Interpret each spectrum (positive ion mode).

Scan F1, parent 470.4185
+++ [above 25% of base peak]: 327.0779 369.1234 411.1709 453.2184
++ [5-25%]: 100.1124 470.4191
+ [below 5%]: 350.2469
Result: The ion is C28H56NO4+. This scan alone may not settle the call. Much of the strong signal is not assigned to this ion. Eluted at 198 s.

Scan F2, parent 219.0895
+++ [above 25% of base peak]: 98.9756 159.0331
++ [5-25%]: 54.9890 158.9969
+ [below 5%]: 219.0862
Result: Likely metal adduct ion. Estimated probability 0.71. Eluted at 201 s.

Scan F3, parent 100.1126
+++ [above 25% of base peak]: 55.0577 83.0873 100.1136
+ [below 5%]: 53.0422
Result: The ion is C6H14N+. Eluted at 203 s.

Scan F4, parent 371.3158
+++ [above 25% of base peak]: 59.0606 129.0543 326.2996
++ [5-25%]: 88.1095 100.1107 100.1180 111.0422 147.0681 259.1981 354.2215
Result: The ion is C22H43O4+. This scan alone may not settle the call. Eluted at 204 s.

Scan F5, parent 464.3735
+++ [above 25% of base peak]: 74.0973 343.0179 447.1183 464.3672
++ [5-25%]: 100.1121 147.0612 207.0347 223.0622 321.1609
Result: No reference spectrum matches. Formula: undetermined. Fragments with one fitting formula: 100.1121 C6H14N+, 74.0973 C4H12N+. Eluted at 204 s.

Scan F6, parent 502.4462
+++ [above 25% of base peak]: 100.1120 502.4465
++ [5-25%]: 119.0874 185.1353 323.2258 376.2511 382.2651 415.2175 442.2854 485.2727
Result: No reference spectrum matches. Formula candidates: C29H60NO5+ (25% of fragment height). Fragments with one fitting formula: 100.1120 C6H14N+. Eluted at 204 s.

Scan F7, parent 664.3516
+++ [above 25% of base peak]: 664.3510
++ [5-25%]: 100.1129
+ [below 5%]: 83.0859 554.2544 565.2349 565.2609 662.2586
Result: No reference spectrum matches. Formula candidates: C31H54NO14+ (88% of fragment height). Fragments with one fitting formula: 100.1129 C6H14N+, 83.0859 C6H11+. Eluted at 205 s.

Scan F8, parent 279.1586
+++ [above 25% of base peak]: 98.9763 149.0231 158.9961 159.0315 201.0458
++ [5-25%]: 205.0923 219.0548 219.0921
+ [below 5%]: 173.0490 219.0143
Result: Likely calcium adduct ion: CaC10H27N2O4+. Estimated probability 0.73. Eluted at 205 s.

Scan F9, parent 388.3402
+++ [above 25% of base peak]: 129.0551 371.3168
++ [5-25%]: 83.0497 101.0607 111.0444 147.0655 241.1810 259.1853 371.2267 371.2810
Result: Likely Di(2-ethylhexyl) adipate, CCCCC(CC)COC(=O)CCCCC(=O)OCC(CC)CCCC (C22H42O4, [M+NH4]+). Class: Fatty Acyls. Estimated probability 0.84. Eluted at 205 s.
Peak formulas, by exact mass: 83.0497: C5H7O+ | 101.0607: C5H9O2+ | 111.0444: C6H7O2+ | 129.0551: C6H9O3+ | 147.0655: C6H11O4+ | 371.3168: C22H43O4+ loss of NH3
Possible structures for C22H42O4 [M+NH4]+ (probability): 0.84 Di(2-ethylhexyl) adipate, CCCCC(CC)COC(=O)CCCCC(=O)OCC(CC)CCCC | 0.07 Dioctyl adipate, CCCCCCCCOC(=O)CCCCC(=O)OCCCCCCCC | 0.09 something else

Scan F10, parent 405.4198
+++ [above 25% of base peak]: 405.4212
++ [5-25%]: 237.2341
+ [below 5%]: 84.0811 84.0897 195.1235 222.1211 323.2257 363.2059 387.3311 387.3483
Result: Best ion formula, uncertain: C27H53N2+. Eluted at 206 s.

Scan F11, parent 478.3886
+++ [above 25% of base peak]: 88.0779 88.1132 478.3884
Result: Best ion formula, uncertain: C29H52NO4+. This scan alone may not settle the call. Eluted at 206 s.

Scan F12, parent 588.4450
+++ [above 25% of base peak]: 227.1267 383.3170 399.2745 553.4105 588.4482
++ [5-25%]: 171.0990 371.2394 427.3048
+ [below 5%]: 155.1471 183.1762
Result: Best ion formula, uncertain: C32H62NO8+. Eluted at 206 s.
Peak formulas, by exact mass: 227.1267: C12H19O4+ | 383.3170: C23H43O4+ | 399.2745: C22H39O6+ | 427.3048: C24H43O6+ | 553.4105: C32H57O7+ loss of H2O + NH3 | 588.4482: C32H62NO8+ (precursor)

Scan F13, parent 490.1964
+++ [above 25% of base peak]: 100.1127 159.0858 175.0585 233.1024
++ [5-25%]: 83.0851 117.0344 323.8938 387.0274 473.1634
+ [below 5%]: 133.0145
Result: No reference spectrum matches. Formula: undetermined. Fragments with one fitting formula: 100.1127 C6H14N+, 83.0851 C6H11+. Eluted at 208 s.

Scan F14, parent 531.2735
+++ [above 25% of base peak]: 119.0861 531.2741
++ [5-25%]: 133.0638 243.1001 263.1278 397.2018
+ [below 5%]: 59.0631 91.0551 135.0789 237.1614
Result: Best ion formula, uncertain: C33H39O6+. Another ion of the same compound would help confirm this. Estimated probability 0.71. Eluted at 208 s.
Peak formulas, by exact mass: 91.0551: C7H7+ | 119.0861: C9H11+ | 243.1001: C15H15O3+ | 263.1278: C15H19O4+ | 397.2018: C24H29O5+ | 531.2741: C33H39O6+ (precursor)

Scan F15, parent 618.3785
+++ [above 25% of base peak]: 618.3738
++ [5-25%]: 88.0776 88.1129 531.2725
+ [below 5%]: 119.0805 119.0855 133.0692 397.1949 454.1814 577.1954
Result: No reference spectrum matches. Formula: undetermined. Fragments with one fitting formula: 119.0855 C9H11+, 88.1129 C5H14N+. Eluted at 209 s.

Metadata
Sample origin: Homo sapiens
Study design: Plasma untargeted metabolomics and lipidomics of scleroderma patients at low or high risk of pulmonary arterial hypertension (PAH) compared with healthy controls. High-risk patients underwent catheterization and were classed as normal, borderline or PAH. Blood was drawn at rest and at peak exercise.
Clinical group: healthy control
Treatment: peak exercise
Material: plasma
Method: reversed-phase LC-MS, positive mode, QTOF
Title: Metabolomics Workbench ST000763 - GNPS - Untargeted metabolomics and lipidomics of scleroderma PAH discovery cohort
